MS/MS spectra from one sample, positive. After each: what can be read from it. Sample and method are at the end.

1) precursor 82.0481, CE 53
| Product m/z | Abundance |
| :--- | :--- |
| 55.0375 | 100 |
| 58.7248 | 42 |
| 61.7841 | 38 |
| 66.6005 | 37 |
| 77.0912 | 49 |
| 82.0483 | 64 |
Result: Composition C4H5N2+; not identified further. The selected precursor is its M+1 isotope peak. The spectrum may be mixed. Eluted at 10.8 min.

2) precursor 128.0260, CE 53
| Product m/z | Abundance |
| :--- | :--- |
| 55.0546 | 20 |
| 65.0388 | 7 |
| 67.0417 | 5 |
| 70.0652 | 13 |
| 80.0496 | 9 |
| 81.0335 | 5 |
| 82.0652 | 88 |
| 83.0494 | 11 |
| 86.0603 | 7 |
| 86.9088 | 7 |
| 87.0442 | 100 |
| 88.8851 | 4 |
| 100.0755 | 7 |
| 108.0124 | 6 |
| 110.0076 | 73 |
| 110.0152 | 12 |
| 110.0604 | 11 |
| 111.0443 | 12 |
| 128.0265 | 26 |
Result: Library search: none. No confident formula. Small ions: 80.0496 C5H6N+, 65.0388 C5H5+. The spectrum may be mixed. Eluted at 11.0 min.

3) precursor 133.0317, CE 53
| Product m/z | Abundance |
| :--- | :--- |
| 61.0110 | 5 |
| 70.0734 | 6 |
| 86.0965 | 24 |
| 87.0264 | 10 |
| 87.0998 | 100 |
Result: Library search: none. No confident formula. The spectrum may be mixed. Eluted at 10.8 min.

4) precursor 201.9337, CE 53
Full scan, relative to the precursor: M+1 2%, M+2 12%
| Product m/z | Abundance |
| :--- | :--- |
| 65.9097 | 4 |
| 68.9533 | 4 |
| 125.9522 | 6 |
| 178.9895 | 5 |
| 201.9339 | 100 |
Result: Likely inorganic or metal-containing ion. Eluted at 10.9 min.

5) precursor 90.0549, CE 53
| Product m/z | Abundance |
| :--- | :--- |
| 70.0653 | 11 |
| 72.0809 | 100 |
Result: Composition C3H8NO2+; not identified further. Some main peaks are unassigned, so the spectrum may be mixed. The spectrum may be mixed. Eluted at 11.0 min.

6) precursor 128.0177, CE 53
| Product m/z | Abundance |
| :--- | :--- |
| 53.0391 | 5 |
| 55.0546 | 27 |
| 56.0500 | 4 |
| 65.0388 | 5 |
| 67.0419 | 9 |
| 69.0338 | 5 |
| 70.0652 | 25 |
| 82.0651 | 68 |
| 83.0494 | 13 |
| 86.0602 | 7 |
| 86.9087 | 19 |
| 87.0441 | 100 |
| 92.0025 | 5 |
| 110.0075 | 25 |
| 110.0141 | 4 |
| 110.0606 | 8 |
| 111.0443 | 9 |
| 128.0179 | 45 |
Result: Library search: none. No confident formula. Small ions: 65.0388 C5H5+. The spectrum may be mixed. Eluted at 10.9 min.

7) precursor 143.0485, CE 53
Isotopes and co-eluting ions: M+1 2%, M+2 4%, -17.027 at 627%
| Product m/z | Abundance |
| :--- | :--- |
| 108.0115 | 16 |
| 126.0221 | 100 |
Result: [M+NH4]+ of C2H7NO3S, probably Taurine, NCCS(=O)(=O)O. Eluted at 10.9 min.
Peak assignments: 126.0221 C2H8NO3S+ (loss of NH3); 108.0115 C2H6NO2S+ (loss of H2O + NH3)
Ranked candidates for C2H7NO3S [M+NH4]+: Taurine, NCCS(=O)(=O)O, p=0.78; not listed, p=0.22

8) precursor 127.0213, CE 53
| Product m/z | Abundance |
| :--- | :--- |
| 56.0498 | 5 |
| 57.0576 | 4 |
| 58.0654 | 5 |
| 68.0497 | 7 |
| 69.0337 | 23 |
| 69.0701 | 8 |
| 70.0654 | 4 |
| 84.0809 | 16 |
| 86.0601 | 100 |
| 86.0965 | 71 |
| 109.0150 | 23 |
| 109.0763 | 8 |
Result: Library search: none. No confident formula. Small ions: 69.0337 C4H5O+. The spectrum may be mixed. Eluted at 11.0 min.

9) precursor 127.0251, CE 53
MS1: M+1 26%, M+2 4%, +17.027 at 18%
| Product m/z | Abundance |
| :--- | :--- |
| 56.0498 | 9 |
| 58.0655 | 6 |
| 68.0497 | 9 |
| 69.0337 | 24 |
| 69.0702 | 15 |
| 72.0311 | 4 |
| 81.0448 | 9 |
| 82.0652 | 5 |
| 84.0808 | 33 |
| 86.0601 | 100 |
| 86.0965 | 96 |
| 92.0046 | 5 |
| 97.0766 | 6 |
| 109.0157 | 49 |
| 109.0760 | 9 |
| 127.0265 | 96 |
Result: Best ion formula, uncertain: C2H8NO3S+. The selected precursor is its M+1 isotope peak. Eluted at 10.9 min.

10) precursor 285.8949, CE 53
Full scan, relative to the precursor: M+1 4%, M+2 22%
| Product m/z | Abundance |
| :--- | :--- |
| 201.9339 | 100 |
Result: Likely inorganic or metal-containing ion. Eluted at 10.9 min.

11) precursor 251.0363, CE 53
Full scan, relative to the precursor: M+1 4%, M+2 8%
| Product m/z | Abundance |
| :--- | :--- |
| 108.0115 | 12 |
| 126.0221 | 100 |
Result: Composition C4H15N2O6S2+; not identified further. Eluted at 10.9 min.
Peak assignments: 126.0221 C2H8NO3S+; 108.0115 C2H6NO2S+

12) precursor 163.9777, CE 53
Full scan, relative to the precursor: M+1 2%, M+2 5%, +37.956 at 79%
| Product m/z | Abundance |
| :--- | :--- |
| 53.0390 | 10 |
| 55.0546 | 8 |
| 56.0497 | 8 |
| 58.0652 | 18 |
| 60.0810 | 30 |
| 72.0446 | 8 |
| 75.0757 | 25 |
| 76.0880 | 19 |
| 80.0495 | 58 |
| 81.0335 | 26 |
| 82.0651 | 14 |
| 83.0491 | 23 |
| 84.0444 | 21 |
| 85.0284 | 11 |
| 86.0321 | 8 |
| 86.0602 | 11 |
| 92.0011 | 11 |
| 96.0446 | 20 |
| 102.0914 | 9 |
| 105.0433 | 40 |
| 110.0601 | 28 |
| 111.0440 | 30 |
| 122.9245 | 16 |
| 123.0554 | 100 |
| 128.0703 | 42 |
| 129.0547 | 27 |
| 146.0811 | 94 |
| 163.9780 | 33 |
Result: Composition C2H7KNO3S+; not identified further. Another ion of the same compound would help confirm this. Some main peaks are unassigned, so the spectrum may be mixed. Eluted at 10.9 min.

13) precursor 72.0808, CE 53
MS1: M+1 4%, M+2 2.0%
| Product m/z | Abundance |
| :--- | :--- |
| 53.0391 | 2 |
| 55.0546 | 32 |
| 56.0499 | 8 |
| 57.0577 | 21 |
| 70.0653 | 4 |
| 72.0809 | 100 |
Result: Composition C4H10N+; not identified further. Eluted at 11.0 min.
Peak assignments: 72.0809 C4H10N+ (precursor); 56.0499 C3H6N+ (loss of CH4); 55.0546 C4H7+ (loss of NH3)

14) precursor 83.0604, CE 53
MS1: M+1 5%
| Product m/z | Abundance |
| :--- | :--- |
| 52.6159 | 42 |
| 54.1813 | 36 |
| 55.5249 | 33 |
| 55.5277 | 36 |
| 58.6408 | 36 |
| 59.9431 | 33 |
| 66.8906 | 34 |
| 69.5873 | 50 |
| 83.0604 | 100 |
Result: Composition C4H7N2+; not identified further. This scan alone may not settle the call. Some main peaks are unassigned, so the spectrum may be mixed. Eluted at 11.0 min.

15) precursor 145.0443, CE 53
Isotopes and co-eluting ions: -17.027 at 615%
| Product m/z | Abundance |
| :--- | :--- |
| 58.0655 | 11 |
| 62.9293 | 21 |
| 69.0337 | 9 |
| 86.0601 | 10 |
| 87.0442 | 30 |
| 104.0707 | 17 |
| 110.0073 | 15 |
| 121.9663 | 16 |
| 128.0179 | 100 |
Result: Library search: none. No confident formula. Mass differences fit NH3 to 128.0179, H2O + NH3 to 110.0073. Small ions: 86.0601 C4H8NO+, 69.0337 C4H5O+, 58.0655 C3H8N+. Eluted at 11.0 min.

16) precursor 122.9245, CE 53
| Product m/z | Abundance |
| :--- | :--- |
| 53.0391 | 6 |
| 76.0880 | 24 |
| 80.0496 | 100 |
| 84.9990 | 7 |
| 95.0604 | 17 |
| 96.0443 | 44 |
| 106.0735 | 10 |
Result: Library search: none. No confident formula. The spectrum may be mixed. Eluted at 10.9 min.

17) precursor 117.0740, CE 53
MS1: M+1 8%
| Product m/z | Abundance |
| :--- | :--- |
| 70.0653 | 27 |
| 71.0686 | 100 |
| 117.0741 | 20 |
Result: Composition C5H10NO2+; not identified further. The selected precursor is its M+1 isotope peak. Eluted at 10.9 min.

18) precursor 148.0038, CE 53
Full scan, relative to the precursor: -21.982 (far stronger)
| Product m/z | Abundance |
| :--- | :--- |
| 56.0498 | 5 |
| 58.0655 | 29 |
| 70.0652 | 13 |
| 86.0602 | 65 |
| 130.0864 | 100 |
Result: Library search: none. No confident formula. Eluted at 11.0 min.

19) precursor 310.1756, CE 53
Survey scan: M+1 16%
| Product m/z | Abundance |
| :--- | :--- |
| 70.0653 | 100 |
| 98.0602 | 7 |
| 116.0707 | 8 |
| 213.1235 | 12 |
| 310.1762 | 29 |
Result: [M+H]+ of C15H23N3O4; probably Pro-Pro-Pro, O=C(O)C1CCCN1C(=O)C1CCCN1C(=O)C1CCCN1 or a near isomer. Likely class: Polypeptides. Eluted at 11.0 min.
Peak assignments: 310.1762 C15H24N3O4+ (precursor); 213.1235 C10H17N2O3+ (loss of C5H7NO); 116.0707 C5H10NO2+; 98.0602 C5H8NO+; 70.0653 C4H8N+
Ranked candidates for C15H23N3O4 [M+H]+: Pro-Pro-Pro, O=C(O)C1CCCN1C(=O)C1CCCN1C(=O)C1CCCN1, p=0.79; not listed, p=0.21

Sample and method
Instrument: Thermo Q Exactive Orbitrap
Run type: pooled QC
Sample metadata: sample source: Quality Control; material: Duodenum; chromatography: HILIC; Merck SeQuant ZIC-HILIC (150 x 2.1 mm, 5 µm); treatment group: Quality Control
Study: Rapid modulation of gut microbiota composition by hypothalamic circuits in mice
